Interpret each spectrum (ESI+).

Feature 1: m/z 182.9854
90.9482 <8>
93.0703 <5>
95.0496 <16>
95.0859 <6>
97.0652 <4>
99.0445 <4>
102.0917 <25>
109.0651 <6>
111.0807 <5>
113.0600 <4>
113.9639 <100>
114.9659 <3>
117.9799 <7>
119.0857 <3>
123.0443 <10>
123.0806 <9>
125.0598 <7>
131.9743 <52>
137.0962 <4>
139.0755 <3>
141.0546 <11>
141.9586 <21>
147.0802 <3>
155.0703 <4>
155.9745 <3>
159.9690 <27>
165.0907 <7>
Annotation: Likely iron adduct ion: FeC5H7N2O2+. Estimated probability 0.70. tR 0.6 min.

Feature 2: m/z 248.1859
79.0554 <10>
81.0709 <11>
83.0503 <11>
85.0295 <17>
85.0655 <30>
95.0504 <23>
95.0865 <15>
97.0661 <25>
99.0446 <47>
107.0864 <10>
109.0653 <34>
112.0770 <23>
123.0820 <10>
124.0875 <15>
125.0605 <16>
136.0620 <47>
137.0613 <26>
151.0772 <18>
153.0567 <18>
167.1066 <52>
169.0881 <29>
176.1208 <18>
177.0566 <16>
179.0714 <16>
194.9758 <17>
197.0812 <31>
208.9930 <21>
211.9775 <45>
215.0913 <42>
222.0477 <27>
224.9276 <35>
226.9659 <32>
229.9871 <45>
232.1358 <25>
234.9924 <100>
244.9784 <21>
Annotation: Ion formula probably C12H26NO4+. This scan alone may not settle the call. Some main peaks are unassigned, so the spectrum may be mixed. tR 0.6 min.

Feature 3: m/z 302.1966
84.0821 <4>
85.0296 <5>
85.0661 <5>
86.0970 <7> "C5H12N+"
95.0503 <2>
97.0298 <4>
99.0454 <4>
104.1085 <4>
109.0294 <4> "C6H5O2+"
116.0720 <6>
123.0442 <21> "C7H7O2+"
123.1178 <3> "C9H15+"
137.0613 <5>
139.0406 <10>
141.0553 <6> "C7H9O3+"
145.0495 <15> "C6H9O4+"
147.0441 <11> "C9H7O2+"
151.0389 <44> "C8H7O3+"
152.0441 <5>
162.0760 <20> "C6H12NO4+"
163.0411 <4>
165.0549 <10> "C9H9O3+"
169.0510 <2>
177.0562 <4>
181.0492 <6>
193.0520 <4>
200.1310 <4>
202.1073 <68> "C9H16NO4+"
203.0523 <12>
203.1109 <9>
204.9825 <5>
207.0681 <6>
279.0174 <8>
285.0780 <2>
302.1959 <100> "precursor"
Annotation: Tentatively CC1(C)CC(OC(=O)CCC(=O)O)CC(C)(C)N1CCO (C15H27NO5, [M+H]+). This scan alone may not settle the call. Estimated probability 0.64. tR 0.6 min.
Candidates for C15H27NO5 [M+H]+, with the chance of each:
CC1(C)CC(OC(=O)CCC(=O)O)CC(C)(C)N1CCO, p=64%
not listed, p=36%

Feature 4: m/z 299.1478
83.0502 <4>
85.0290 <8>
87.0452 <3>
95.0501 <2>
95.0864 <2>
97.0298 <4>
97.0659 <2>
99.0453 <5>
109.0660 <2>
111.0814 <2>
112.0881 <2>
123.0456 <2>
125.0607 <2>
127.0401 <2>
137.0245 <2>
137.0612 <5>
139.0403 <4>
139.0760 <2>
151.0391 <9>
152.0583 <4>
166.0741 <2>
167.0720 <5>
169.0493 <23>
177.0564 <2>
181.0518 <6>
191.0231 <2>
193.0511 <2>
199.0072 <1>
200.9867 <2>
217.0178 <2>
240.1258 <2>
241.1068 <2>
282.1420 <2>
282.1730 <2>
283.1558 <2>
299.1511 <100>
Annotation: Ranked ion formulas (unconfirmed): C15H23O6+ (30% of fragment height). Small ions: 139.0760 C8H11O2+, 85.0290 C4H5O2+. tR 0.6 min.

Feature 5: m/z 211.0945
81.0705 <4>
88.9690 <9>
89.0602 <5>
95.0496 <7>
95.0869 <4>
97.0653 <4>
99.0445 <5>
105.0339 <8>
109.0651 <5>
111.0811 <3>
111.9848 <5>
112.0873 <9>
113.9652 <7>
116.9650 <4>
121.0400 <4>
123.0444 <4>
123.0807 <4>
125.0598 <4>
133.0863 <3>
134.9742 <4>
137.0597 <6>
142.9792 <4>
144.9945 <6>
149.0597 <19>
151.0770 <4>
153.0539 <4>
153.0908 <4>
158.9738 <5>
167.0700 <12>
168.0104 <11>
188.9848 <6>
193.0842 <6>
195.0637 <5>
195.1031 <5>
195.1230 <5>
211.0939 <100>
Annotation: Ion formula probably C9H16NaO4+. Another ion of the same compound would help confirm this. tR 0.6 min.

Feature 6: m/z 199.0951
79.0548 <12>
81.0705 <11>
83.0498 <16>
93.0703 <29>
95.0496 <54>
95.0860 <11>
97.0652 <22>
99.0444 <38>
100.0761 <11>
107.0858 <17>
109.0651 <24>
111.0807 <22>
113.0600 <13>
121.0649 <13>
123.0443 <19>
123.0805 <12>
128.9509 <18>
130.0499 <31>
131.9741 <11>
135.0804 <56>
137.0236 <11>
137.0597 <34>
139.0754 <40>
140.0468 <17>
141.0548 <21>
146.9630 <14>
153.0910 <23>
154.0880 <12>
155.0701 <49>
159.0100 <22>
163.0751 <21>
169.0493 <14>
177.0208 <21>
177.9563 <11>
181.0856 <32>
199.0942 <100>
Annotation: Neutral losses: H2O to 181.0856, 2 H2O to 163.0751, CH2O2 to 153.0910, C2H4O2 to 139.0754. Small ions: 155.0701 C8H11O3+, 141.0548 C7H9O3+, 130.0499 C5H8NO3+, 123.0443 C7H7O2+, 121.0649 C8H9O+, 113.0600 C6H9O2+, 111.0807 C7H11O+, 109.0651 C7H9O+, 107.0858 C8H11+, 99.0444 C5H7O2+, 97.0652 C6H9O+, 95.0860 C7H11+, 95.0496 C6H7O+, 93.0703 C7H9+, 79.0548 C6H7+. tR 0.6 min.

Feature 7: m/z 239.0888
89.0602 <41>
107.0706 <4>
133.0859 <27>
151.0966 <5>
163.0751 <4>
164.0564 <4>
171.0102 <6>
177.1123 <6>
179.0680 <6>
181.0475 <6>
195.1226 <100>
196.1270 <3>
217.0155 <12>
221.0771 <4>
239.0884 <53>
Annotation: Ion formula C10H16NaO5+; adduct and structure open. This scan alone may not settle the call. tR 0.6 min.

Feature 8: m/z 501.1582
140.0700 <3>
169.0483 <1>
206.0552 <4> "C9H11NaO4+•"
207.0619 <3> "C9H12NaO4+"
229.0716 <2> "C10H13O6+"
317.0498 <1> "C12H13O10+"
317.0840 <19> "C11H18NaO9+"
318.0941 <2> "C13H18O9+•"
341.0887 <1>
369.1172 <3>
501.1577 <100> "precursor"
Annotation: [M+Na]+ of C20H30O13; a weak lead is COc1cc(OC)c(OC2OC(COC3OCC(O)(CO)C3O)C(O)C(O)C2O)c(OC)c1 or something close to it. Estimated probability 0.51. tR 0.6 min.

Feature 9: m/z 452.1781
85.0290 <47> "C4H5O2+"
87.0456 <22>
97.0289 <73> "C5H5O2+"
109.0288 <44> "C6H5O2+"
110.0324 <6>
115.0393 <66> "C5H7O3+"
123.0443 <38> "C7H7O2+"
127.0404 <12>
133.0511 <31>
139.0389 <36> "C7H7O3+"
140.0697 <19>
141.0548 <67> "C7H9O3+"
142.0588 <8>
145.0512 <22>
150.0774 <8>
157.0510 <6>
163.0408 <9>
165.0569 <28> "C12H7N+•"
193.0512 <10>
207.0680 <10> "C14H9NO+•"
226.9658 <9>
237.0776 <10>
239.0921 <8> "C12H15O5+"
244.9766 <10> "C4H5O12+"
249.9822 <6> "C6H4NO10+"
262.9677 <7>
268.9783 <34> "C6H5O12+"
271.1187 <100> "C13H19O6+"
272.1221 <48>
291.0892 <8>
292.9768 <6>
294.9931 <10> "C8H7O12+"
310.9890 <11>
328.9992 <6>
371.0133 <33>
412.0384 <29>
Annotation: Ion formula probably C18H30NO12+. Estimated probability 0.87. tR 0.7 min.

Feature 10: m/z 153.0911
79.0548 <8> "C6H7+ loss of C3H6O2"
81.0704 <8> "C6H9+ loss of C3H4O2"
83.0497 <5> "C5H7O+ loss of C4H6O"
85.0653 <4> "C5H9O+ loss of C4H4O"
90.9482 <12>
91.0547 <3>
93.0703 <12> "C7H9+ loss of C2H4O2"
95.0496 <100> "C6H7O+ loss of C3H6O"
95.0859 <8> "C7H11+ loss of C2H2O2"
96.0529 <6>
97.0652 <18> "C6H9O+ loss of C3H4O"
99.0444 <12> "C5H7O2+ loss of C4H6"
107.0495 <15> "C7H7O+ loss of C2H6O"
107.0858 <5> "C8H11+ loss of CH2O2"
109.0651 <17> "C7H9O+ loss of C2H4O"
109.1015 <4>
111.0444 <14> "C6H7O2+ loss of C3H6"
111.0807 <27> "C7H11O+ loss of C2H2O"
111.9686 <4>
113.9639 <56>
125.0599 <10> "C7H9O2+ loss of C2H4"
130.9820 <5>
131.9743 <26>
135.0806 <5>
137.0233 <17>
137.0597 <4>
137.0959 <4>
153.0909 <13> "precursor"
Annotation: Likely formula C9H12O2 ([M+H]+, ion C9H13O2+). Estimated probability 0.70. tR 0.7 min.

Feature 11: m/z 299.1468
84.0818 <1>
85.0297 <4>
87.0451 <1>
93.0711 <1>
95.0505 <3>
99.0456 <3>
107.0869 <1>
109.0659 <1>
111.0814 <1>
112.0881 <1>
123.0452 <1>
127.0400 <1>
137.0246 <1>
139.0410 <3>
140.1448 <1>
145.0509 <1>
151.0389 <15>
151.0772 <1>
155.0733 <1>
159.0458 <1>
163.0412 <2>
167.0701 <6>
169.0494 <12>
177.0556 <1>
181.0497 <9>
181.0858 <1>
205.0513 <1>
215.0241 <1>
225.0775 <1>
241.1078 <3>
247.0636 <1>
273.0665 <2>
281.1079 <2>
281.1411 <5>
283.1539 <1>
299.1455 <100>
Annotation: Ion formula probably C13H24NaO6+. May be an in-source fragment. tR 0.7 min.

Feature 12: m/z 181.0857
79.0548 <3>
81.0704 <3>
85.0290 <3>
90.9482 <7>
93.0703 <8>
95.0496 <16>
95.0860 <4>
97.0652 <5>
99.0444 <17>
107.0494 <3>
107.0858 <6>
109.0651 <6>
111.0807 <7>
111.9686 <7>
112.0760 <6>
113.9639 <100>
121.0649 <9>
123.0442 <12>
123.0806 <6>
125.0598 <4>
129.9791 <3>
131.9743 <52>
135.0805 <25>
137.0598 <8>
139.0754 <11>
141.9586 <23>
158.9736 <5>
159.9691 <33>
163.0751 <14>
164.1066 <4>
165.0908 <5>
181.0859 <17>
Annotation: Ion formula probably C10H13O3+. Some main peaks are unassigned, so the spectrum may be mixed. tR 0.7 min.

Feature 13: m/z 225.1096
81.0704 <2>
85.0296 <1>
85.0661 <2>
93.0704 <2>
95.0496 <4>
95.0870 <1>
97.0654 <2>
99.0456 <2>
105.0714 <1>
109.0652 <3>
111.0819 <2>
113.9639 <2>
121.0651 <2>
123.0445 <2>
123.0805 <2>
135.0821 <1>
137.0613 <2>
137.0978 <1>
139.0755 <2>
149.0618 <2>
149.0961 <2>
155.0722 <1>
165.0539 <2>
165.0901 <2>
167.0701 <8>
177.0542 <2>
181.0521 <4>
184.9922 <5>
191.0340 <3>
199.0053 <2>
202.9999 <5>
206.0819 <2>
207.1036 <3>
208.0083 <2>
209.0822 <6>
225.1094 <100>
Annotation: Ion formula probably C10H18NaO4+. This scan alone may not settle the call. tR 0.7 min.

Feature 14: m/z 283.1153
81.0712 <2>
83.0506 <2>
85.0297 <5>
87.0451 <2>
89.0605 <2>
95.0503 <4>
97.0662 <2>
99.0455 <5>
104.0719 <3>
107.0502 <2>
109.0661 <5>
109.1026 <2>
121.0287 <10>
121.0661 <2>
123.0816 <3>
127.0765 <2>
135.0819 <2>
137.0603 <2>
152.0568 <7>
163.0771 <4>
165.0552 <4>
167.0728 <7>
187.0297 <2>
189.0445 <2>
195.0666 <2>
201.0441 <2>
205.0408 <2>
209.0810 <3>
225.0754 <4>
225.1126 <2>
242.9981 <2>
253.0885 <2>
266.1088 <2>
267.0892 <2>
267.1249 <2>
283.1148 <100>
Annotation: Ion formula probably C12H20NaO6+. The call may need more than this one scan. tR 0.8 min.

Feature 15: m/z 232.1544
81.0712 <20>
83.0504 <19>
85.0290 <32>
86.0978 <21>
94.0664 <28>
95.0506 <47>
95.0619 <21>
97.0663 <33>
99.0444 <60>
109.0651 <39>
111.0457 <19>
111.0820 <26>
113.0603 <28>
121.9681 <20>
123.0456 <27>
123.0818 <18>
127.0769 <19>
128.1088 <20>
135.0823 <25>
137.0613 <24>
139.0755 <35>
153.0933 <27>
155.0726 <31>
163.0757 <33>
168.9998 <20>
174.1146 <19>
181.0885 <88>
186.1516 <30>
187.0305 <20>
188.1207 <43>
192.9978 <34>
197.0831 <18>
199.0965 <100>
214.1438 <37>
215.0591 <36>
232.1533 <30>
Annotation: Ion formula probably C11H22NO4+. Some main peaks are unassigned, so the spectrum may be mixed. tR 0.8 min.

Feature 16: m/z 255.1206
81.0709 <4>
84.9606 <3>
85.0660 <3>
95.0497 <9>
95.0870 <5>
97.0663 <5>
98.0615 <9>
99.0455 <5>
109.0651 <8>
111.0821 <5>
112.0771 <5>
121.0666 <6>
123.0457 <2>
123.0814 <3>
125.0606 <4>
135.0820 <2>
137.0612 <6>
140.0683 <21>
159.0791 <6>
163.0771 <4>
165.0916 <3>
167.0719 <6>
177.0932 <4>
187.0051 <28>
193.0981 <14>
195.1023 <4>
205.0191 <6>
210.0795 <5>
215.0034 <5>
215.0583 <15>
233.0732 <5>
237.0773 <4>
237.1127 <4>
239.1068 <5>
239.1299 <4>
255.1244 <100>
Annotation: Unknown. tR 0.8 min.

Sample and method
Source given for the study: drinking fountain
MS platform: Q Exactive
Preparation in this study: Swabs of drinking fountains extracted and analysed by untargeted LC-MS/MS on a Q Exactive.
Setting: public drinking fountain
Material: drinking fountain swab
Project: Wide MS Course Human Habitat Group 5
Accession: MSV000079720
